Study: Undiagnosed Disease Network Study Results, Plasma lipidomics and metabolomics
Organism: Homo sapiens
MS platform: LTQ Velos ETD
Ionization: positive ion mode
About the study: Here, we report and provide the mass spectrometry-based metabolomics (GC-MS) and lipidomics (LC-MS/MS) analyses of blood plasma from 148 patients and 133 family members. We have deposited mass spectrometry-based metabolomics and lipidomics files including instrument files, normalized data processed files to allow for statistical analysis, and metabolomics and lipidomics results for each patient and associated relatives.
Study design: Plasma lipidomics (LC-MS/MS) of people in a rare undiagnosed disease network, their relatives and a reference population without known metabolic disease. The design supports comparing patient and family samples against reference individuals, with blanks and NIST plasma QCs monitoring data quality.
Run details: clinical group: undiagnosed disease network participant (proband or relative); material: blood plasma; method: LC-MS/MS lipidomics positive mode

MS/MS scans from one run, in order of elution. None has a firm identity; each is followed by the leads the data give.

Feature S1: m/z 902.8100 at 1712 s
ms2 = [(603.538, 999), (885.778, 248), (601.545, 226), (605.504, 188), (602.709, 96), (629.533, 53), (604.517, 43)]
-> Ion formula probably C57H108NO6+.

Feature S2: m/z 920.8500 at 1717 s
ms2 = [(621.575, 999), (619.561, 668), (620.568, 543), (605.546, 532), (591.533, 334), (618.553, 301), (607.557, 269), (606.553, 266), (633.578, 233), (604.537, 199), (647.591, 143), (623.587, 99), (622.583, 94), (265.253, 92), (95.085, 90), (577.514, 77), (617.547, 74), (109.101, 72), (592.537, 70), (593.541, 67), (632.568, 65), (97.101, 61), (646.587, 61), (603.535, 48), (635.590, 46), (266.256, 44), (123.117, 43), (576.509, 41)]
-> The ion is C58H112NO6+. What was isolated is the M+2 isotope of that ion.

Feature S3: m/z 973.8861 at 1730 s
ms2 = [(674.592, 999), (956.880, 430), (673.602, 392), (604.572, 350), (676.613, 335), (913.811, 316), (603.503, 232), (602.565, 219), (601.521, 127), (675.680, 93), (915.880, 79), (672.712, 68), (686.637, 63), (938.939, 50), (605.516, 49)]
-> Ion formula probably C61H117N2O6+. This ion alone may not settle the call.
Assigned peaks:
- 601.521 C39H69O4+
- 602.565 C40H74O3+•
- 673.602 C43H79NO4+•
- 674.592 C42H78N2O4+•
- 676.613 C42H80N2O4+•
- 913.811 C58H107NO6+•
- 915.880 C59H115N2O4+ loss of C2H2O2

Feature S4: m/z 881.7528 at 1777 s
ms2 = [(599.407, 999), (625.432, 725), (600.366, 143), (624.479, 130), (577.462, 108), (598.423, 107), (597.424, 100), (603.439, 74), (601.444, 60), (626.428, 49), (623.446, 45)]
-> The ion is C55H102NaO6+. This scan alone may not settle the call.

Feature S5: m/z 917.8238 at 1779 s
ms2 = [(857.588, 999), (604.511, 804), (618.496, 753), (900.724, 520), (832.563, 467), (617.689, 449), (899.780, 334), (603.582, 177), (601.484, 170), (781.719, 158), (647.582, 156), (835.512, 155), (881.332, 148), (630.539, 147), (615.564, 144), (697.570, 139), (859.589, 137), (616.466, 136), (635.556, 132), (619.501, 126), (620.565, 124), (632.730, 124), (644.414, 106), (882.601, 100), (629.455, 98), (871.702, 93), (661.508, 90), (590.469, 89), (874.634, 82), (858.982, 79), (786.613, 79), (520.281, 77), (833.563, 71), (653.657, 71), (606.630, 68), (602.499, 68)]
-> Ion formula probably C57H109N2O6+. This ion alone may not settle the call.

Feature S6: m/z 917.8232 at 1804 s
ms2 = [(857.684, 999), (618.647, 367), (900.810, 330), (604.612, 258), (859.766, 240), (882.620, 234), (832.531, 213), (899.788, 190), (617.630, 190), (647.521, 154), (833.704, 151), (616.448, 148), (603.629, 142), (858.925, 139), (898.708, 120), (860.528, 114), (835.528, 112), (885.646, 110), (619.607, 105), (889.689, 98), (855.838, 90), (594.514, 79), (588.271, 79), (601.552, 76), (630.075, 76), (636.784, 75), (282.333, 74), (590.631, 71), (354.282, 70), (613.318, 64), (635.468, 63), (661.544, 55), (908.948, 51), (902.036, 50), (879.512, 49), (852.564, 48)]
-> Ion formula probably C57H109N2O6+. This ion alone may not settle the call.

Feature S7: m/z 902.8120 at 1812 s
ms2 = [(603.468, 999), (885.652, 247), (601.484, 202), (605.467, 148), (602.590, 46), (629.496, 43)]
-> Ion formula probably C57H108NO6+. Some main peaks are unassigned, so the spectrum may be mixed.
